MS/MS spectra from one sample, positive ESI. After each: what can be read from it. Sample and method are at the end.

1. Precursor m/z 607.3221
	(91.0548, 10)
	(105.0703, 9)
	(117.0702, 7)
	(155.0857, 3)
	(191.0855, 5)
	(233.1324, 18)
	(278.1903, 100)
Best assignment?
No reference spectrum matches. Candidate ion formulas, none certain: C31H47N2O10+ (97% of fragment height). By mass alone: 117.0702 C9H9+, 105.0703 C8H9+, 91.0548 C7H7+. It comes off at 5.0 min.

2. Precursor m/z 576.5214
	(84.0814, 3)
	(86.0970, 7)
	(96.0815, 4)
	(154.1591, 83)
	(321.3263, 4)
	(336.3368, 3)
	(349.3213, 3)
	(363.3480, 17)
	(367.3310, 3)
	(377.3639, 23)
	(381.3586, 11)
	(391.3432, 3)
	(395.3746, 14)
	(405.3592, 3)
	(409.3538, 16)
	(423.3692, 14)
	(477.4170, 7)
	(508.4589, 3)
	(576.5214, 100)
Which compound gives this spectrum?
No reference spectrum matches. Formula: undetermined. By mass alone: 154.1591 C10H20N+, 86.0970 C5H12N+. It comes off at 5.0 min.

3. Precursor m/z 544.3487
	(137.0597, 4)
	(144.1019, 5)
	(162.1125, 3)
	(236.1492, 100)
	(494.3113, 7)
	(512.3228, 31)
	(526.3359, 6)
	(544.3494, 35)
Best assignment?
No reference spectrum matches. Candidate ion formulas, none certain: C28H50NO9+ (95% of fragment height). If right, neutral C28H49NO9, [M+H]+. Under C28H50NO9+: peaks explained: 526.3359 C28H48NO8+, 512.3228 C27H46NO8+, 494.3113 C27H44NO7+, 236.1492 C10H22NO5+, 144.1019 C7H14NO2+, 137.0597 C8H9O2+. Losses from the precursor: CH4O to 512.3228. It comes off at 5.1 min.

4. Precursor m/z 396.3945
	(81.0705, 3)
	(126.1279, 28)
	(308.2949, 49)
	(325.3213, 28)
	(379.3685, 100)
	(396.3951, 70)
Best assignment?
Likely formula C24H49N3O ([M+H]+, ion C24H50N3O+). Likely class: Carboximidic acids and derivatives. Estimated probability 0.95. It comes off at 5.3 min.
Annotated peaks: m/z 126.1279 C8H16N+ | m/z 308.2949 C20H38NO+ | m/z 325.3213 C20H41N2O+ | m/z 379.3685 C24H47N2O+ | m/z 396.3951 C24H50N3O+ (precursor)

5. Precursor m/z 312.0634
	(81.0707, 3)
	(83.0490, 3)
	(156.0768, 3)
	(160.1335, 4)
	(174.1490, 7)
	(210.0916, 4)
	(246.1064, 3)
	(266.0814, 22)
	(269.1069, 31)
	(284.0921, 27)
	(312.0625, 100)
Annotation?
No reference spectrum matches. Formula: undetermined. By mass alone: 156.0768 C6H10N3O2+, 81.0707 C6H9+. It comes off at 5.3 min.

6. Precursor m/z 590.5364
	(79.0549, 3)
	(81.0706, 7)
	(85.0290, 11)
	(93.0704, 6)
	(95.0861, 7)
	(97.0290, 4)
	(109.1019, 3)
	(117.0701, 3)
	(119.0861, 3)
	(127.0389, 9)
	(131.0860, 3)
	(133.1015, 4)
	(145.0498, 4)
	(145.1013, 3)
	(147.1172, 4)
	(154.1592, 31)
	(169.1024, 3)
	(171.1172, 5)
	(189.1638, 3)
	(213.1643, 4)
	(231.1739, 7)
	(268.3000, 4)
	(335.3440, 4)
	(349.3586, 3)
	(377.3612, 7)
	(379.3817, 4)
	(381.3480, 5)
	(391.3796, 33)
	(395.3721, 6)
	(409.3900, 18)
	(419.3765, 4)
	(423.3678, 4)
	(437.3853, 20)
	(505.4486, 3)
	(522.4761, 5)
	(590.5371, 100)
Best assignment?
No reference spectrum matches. Candidate ion formulas, none certain: C34H72NO6+ (56% of fragment height). Losses from the precursor: C5H8 to 522.4761. By mass alone: 171.1172 C13H15+, 154.1592 C10H20N+, 147.1172 C11H15+, 145.1013 C11H13+, 133.1015 C10H13+, 131.0860 C10H11+, 119.0861 C9H11+, 117.0701 C9H9+, 109.1019 C8H13+, 97.0290 C5H5O2+, 95.0861 C7H11+, 93.0704 C7H9+, 85.0290 C4H5O2+, 81.0706 C6H9+, 79.0549 C6H7+. It comes off at 5.3 min.

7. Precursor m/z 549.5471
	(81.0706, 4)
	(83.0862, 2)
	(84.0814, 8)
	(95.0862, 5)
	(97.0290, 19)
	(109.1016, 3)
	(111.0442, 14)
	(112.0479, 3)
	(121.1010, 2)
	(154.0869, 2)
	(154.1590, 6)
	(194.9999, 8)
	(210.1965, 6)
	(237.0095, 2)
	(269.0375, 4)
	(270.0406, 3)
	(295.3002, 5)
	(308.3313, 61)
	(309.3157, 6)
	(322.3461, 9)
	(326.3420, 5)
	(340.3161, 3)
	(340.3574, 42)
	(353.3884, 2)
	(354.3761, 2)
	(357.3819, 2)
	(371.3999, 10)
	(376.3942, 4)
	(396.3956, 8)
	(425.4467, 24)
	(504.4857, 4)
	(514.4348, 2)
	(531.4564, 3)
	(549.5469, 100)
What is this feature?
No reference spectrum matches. Formula: undetermined. By mass alone: 154.1590 C10H20N+, 111.0442 C6H7O2+, 97.0290 C5H5O2+, 95.0862 C7H11+, 84.0814 C5H10N+, 81.0706 C6H9+. It comes off at 5.4 min.

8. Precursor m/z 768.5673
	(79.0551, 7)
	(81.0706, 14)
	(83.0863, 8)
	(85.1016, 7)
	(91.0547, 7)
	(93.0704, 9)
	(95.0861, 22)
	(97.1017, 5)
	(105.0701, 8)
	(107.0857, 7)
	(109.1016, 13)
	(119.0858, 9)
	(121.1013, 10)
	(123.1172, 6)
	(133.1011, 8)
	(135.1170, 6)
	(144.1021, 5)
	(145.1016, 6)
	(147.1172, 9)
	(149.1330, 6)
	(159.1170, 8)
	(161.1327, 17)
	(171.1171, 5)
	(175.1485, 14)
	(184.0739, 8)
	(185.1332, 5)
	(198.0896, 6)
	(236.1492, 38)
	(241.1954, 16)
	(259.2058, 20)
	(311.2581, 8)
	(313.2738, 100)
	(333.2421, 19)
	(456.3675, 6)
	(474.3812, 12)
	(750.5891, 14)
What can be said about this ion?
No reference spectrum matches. Formula: undetermined. By mass alone: 171.1171 C13H15+, 161.1327 C12H17+, 159.1170 C12H15+, 149.1330 C11H17+, 147.1172 C11H15+, 145.1016 C11H13+, 144.1021 C7H14NO2+, 135.1170 C10H15+, 133.1011 C10H13+, 123.1172 C9H15+, 121.1013 C9H13+, 119.0858 C9H11+, 109.1016 C8H13+, 107.0857 C8H11+, 105.0701 C8H9+, 97.1017 C7H13+, 95.0861 C7H11+, 93.0704 C7H9+, 91.0547 C7H7+, 85.1016 C6H13+, 83.0863 C6H11+, 81.0706 C6H9+, 79.0551 C6H7+. It comes off at 5.4 min.

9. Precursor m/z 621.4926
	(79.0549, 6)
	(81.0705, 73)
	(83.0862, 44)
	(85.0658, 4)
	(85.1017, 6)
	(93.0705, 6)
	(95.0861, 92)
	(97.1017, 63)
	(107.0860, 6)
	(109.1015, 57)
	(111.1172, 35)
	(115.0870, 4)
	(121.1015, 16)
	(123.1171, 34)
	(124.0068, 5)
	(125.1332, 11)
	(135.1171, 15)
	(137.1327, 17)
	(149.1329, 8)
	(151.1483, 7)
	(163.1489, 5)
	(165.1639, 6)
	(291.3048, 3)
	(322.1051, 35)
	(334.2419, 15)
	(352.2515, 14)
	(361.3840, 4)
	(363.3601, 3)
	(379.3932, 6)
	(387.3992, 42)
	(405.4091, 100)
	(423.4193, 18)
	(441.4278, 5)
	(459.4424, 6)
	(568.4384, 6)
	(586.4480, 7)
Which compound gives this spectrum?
Composition C34H69O9+; not identified further. Likely class: Fatty Acyls. Estimated probability 0.99. It comes off at 5.5 min.
Annotated peaks: m/z 79.0549 C6H7+ | m/z 81.0705 C6H9+ | m/z 83.0862 C6H11+ | m/z 85.1017 C6H13+ | m/z 93.0705 C7H9+ | m/z 95.0861 C7H11+ | m/z 97.1017 C7H13+ | m/z 107.0860 C8H11+ | m/z 109.1015 C8H13+ | m/z 111.1172 C8H15+ | m/z 121.1015 C9H13+ | m/z 123.1171 C9H15+ | m/z 125.1332 C9H17+ | m/z 135.1171 C10H15+ | m/z 137.1327 C10H17+ | m/z 149.1329 C11H17+ | m/z 151.1483 C11H19+ | m/z 163.1489 C12H19+ | m/z 165.1639 C12H21+ | m/z 379.3932 C26H51O+ | m/z 423.4193 C28H55O2+ | m/z 459.4424 C28H59O4+

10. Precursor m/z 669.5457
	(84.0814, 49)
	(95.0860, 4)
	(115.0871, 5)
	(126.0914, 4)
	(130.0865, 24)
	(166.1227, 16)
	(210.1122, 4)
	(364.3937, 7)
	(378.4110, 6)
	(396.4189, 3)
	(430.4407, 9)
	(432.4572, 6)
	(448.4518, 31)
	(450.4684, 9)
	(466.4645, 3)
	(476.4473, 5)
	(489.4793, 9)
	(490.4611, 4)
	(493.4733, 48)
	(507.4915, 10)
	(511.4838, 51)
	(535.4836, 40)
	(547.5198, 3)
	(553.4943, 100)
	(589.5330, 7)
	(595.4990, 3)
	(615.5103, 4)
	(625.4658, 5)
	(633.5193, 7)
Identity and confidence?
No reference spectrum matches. Formula: undetermined. Losses from the precursor: C6H10O5 to 507.4915. By mass alone: 130.0865 C6H12NO2+, 84.0814 C5H10N+. Commonly read as 84.0814 (lysine or pipecolate immonium), though other structures fit. It comes off at 5.5 min.

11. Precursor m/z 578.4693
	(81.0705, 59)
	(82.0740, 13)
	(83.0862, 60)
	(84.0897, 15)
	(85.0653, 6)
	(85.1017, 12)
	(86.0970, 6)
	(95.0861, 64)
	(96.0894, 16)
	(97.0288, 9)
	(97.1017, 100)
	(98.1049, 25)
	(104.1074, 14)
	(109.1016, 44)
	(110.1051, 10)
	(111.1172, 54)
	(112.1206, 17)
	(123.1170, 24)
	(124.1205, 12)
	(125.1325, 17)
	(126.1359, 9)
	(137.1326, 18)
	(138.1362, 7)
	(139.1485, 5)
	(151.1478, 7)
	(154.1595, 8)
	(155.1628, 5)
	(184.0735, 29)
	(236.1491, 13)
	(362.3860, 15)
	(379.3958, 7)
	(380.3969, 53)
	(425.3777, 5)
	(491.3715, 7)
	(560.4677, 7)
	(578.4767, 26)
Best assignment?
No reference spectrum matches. Formula: undetermined. By mass alone: 154.1595 C10H20N+, 151.1478 C11H19+, 137.1326 C10H17+, 125.1325 C9H17+, 123.1170 C9H15+, 111.1172 C8H15+, 109.1016 C8H13+, 104.1074 C5H14NO+, 97.1017 C7H13+, 97.0288 C5H5O2+, 95.0861 C7H11+, 86.0970 C5H12N+, 85.1017 C6H13+, 85.0653 C5H9O+, 83.0862 C6H11+, 81.0705 C6H9+. It comes off at 5.5 min.

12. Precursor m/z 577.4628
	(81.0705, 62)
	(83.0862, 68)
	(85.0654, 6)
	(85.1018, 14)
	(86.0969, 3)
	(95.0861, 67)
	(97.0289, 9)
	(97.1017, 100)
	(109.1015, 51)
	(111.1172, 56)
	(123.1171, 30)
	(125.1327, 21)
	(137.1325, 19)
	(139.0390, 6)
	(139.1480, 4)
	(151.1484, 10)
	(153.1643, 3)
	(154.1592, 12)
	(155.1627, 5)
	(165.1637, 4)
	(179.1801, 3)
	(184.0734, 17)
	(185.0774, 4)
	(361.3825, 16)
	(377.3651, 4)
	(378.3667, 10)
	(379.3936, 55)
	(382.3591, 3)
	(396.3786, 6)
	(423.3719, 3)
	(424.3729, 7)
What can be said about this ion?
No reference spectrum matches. Formula: undetermined. By mass alone: 154.1592 C10H20N+, 151.1484 C11H19+, 139.0390 C7H7O3+, 137.1325 C10H17+, 125.1327 C9H17+, 123.1171 C9H15+, 111.1172 C8H15+, 109.1015 C8H13+, 97.1017 C7H13+, 97.0289 C5H5O2+, 95.0861 C7H11+, 85.1018 C6H13+, 85.0654 C5H9O+, 83.0862 C6H11+, 81.0705 C6H9+. It comes off at 5.5 min.

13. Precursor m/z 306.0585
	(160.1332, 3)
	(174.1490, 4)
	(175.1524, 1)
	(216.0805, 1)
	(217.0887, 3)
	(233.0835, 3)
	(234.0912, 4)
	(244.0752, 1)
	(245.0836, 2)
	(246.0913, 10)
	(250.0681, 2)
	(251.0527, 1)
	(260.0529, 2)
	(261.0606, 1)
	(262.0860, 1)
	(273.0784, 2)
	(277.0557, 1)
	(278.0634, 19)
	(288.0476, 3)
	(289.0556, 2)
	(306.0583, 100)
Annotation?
Likely formula C18H11NO2S ([M+H]+, ion C18H12NO2S+). Estimated probability 0.75. It comes off at 5.5 min.
Annotated peaks: m/z 216.0805 C16H10N+ | m/z 217.0887 C16H11N+• | m/z 233.0835 C16H11NO+• | m/z 234.0912 C16H12NO+ | m/z 245.0836 C17H11NO+• | m/z 246.0913 C17H12NO+ | m/z 250.0681 C16H12NS+ | m/z 251.0527 C16H11OS+ | m/z 260.0529 C17H10NS+ | m/z 278.0634 C17H12NOS+ | m/z 288.0476 C18H10NOS+ | m/z 306.0583 C18H12NO2S+ (precursor)

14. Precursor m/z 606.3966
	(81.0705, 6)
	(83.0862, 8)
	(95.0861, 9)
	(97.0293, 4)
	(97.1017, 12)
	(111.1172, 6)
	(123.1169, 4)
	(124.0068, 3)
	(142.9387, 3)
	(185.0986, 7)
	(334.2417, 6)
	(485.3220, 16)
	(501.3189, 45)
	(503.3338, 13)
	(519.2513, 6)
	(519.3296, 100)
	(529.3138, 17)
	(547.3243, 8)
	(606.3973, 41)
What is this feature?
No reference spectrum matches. Formula: undetermined. By mass alone: 111.1172 C8H15+, 97.1017 C7H13+, 95.0861 C7H11+, 83.0862 C6H11+, 81.0705 C6H9+. It comes off at 5.5 min.

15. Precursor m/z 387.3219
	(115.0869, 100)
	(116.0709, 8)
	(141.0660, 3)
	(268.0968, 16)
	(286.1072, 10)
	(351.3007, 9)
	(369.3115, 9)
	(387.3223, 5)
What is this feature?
[M+H]+ of C21H42N2O4; a weak lead is 3-hydroxyhexadecanoyl ornithine, CCCCCCCCCCCCCC(O)CC(=O)NC(CCCN)C(=O)O or something close to it. Estimated probability 0.54. It comes off at 5.6 min.
Structure candidates for C21H42N2O4 [M+H]+, most likely first: 3-hydroxyhexadecanoyl ornithine, CCCCCCCCCCCCCC(O)CC(=O)NC(CCCN)C(=O)O (0.54) | none of these (0.46)
Annotated peaks: m/z 115.0869 C5H11N2O+ | m/z 116.0709 C5H10NO2+ | m/z 351.3007 C21H39N2O2+ | m/z 369.3115 C21H41N2O3+ | m/z 387.3223 C21H43N2O4+ (precursor)

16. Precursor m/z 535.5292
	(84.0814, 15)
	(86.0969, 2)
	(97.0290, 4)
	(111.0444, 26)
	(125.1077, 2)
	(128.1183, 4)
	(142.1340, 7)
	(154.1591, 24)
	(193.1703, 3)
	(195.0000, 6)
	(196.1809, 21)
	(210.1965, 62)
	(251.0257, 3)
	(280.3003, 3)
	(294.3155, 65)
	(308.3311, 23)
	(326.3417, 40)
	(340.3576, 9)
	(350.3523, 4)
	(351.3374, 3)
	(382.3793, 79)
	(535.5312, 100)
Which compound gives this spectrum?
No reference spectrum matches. Formula: undetermined. By mass alone: 154.1591 C10H20N+, 142.1340 C7H16N3+, 111.0444 C6H7O2+, 84.0814 C5H10N+. Commonly read as 84.0814 (lysine or pipecolate immonium), though other structures fit. It comes off at 5.6 min.

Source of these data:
Instrument: Q Exactive
Preparation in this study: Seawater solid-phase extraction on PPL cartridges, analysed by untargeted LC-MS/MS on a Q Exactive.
This injection: run type: pooled QC
Title: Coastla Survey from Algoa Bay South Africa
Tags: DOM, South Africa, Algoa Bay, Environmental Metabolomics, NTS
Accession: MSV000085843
